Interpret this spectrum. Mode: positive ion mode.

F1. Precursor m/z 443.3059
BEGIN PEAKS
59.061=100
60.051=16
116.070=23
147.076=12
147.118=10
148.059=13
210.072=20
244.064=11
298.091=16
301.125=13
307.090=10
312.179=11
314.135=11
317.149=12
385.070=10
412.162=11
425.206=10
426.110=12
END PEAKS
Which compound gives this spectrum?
Low-mass fragments fit 116.070 C5H10NO2+, 59.061 C2H7N2+. Eluted at 0.7 min. CE 20.

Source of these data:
Organism listed for the study: Mesocricetus auratus
Instrument: Agilent 6545 QTOF
This injection: material: Brain; chromatography: Reversed phase; Agilent InfinityLab Poroshell 120 EC-C18 (100 x 3mm,2.7um)
Study: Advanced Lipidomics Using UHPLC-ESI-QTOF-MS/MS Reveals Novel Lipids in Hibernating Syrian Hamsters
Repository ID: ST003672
